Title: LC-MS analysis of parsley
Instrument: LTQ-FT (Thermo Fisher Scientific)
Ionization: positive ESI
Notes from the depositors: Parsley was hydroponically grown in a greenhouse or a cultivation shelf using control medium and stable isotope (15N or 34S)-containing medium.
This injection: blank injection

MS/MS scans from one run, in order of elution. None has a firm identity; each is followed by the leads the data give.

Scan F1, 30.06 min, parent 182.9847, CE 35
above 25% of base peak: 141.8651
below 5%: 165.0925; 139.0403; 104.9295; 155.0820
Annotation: Reads as inorganic or metal-containing ion. (p = 0.65)

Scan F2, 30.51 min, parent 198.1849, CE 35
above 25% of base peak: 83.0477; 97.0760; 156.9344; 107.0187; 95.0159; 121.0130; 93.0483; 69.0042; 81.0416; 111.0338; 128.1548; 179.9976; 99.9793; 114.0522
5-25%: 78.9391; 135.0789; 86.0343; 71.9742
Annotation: Ion formula probably C12H24NO+. Some main peaks are unassigned, so the spectrum may be mixed.

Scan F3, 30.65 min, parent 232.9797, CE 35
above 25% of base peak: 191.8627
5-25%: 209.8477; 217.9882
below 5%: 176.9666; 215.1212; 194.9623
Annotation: Reads as inorganic or metal-containing ion. (p = 0.80)

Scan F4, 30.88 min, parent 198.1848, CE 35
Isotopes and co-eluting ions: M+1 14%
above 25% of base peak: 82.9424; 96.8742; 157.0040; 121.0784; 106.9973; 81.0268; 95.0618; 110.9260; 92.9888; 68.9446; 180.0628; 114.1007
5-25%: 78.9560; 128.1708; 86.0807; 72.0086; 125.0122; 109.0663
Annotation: Ion formula probably C12H24NO+. Some main peaks are unassigned, so the spectrum may be mixed.

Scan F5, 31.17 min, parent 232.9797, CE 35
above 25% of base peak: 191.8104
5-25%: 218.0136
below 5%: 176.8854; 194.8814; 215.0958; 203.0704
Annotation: Reads as inorganic or metal-containing ion. (p = 0.80)

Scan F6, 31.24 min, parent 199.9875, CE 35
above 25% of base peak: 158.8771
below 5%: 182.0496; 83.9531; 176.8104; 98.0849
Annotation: Reads as inorganic or metal-containing ion. (p = 0.65) The spectrum may be mixed.

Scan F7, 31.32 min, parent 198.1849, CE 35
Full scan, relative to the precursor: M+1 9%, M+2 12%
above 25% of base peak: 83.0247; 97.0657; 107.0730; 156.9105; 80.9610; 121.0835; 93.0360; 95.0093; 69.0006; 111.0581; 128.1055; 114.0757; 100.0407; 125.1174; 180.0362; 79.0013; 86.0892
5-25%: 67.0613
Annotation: Ion formula probably C12H24NO+. Some main peaks are unassigned, so the spectrum may be mixed.

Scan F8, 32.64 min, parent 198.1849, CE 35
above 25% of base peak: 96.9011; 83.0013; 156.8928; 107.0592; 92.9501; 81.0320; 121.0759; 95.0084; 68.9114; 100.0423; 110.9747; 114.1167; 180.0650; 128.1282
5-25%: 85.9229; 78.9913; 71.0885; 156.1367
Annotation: Ion formula probably C12H24NO+. Some main peaks are unassigned, so the spectrum may be mixed. The spectrum may be mixed.

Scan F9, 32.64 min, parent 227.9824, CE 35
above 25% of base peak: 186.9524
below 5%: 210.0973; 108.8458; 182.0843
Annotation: Reads as inorganic or metal-containing ion. (p = 0.65)

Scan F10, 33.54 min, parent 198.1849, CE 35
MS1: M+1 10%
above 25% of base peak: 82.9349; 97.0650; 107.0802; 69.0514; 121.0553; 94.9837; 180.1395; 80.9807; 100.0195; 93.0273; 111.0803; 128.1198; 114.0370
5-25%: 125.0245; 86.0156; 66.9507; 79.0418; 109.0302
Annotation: Ion formula probably C12H24NO+. Some main peaks are unassigned, so the spectrum may be mixed.

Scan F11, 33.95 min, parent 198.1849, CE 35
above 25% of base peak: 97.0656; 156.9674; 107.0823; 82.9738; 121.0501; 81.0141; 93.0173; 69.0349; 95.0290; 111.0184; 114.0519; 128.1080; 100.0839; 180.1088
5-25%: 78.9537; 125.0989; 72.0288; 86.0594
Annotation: Ion formula probably C12H24NO+. Some main peaks are unassigned, so the spectrum may be mixed.

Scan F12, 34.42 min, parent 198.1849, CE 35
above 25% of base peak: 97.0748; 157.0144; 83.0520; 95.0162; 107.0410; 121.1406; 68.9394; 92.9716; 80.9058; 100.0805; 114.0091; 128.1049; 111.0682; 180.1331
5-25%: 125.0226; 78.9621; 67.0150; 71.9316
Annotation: Ion formula probably C12H24NO+. Some main peaks are unassigned, so the spectrum may be mixed.

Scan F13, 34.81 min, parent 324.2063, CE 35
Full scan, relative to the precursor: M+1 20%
above 25% of base peak: 268.2061 [C19H26N+ (CN2O lost)]
below 5%: 212.1269
Annotation: Ion formula probably C20H26N3O+. This scan alone may not settle the call. (p = 0.79)

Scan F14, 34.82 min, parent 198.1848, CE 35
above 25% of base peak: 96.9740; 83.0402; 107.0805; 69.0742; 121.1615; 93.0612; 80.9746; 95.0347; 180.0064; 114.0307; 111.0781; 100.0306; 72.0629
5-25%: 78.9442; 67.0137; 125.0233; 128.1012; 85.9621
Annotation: Ion formula probably C12H24NO+. Some main peaks are unassigned, so the spectrum may be mixed.

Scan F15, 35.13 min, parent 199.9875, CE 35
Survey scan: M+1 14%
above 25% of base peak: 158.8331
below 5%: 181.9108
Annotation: Reads as inorganic or metal-containing ion. This scan alone may not settle the call. (p = 0.78)

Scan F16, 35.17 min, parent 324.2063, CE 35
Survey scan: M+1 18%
above 25% of base peak: 268.1582 [C17H20N2O+•]
below 5%: 212.1614
Annotation: Ion formula probably C20H26N3O+. This scan alone may not settle the call. (p = 0.79)

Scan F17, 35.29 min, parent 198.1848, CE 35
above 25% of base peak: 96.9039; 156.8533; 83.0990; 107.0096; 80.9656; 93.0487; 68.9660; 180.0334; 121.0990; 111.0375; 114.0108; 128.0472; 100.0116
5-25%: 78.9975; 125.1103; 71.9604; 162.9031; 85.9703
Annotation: Ion formula probably C12H24NO+. Some main peaks are unassigned, so the spectrum may be mixed.

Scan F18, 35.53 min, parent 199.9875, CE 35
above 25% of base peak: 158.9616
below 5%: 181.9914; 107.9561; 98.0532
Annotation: Reads as inorganic or metal-containing ion. (p = 0.65)

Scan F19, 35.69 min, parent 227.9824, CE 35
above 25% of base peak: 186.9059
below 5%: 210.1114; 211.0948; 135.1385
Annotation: Reads as inorganic or metal-containing ion. (p = 0.65)

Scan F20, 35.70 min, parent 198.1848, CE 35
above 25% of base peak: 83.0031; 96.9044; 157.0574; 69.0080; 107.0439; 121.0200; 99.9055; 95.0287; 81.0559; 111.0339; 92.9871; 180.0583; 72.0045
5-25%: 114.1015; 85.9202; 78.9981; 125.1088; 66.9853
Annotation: Ion formula probably C12H24NO+. Some main peaks are unassigned, so the spectrum may be mixed.

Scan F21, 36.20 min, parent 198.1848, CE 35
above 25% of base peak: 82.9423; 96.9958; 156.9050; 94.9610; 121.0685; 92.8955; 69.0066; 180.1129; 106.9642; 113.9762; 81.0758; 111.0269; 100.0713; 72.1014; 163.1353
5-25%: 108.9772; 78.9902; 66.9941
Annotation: Ion formula probably C12H24NO+. Some main peaks are unassigned, so the spectrum may be mixed.

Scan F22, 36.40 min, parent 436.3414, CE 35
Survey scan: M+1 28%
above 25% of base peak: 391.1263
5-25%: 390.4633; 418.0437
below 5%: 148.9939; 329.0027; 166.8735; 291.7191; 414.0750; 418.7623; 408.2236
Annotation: Ion formula probably C26H46NO4+. Some main peaks are unassigned, so the spectrum may be mixed.

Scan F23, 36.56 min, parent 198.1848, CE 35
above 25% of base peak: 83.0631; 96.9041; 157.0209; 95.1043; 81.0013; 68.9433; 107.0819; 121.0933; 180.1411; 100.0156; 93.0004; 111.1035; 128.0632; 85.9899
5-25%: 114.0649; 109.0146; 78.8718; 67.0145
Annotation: No confident match or formula. The spectrum may be mixed.

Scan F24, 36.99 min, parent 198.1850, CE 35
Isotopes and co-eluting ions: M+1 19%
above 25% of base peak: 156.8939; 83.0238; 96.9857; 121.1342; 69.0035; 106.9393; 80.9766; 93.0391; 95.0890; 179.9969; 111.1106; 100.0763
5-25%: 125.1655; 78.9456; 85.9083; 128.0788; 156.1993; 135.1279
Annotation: Ion formula probably C12H24NO+. Some main peaks are unassigned, so the spectrum may be mixed.

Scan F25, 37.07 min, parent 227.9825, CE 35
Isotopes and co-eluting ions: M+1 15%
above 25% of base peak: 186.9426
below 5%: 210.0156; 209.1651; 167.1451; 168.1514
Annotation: Candidate ion formulas, none certain: C6H8Cl2NO4+, score 0.10.
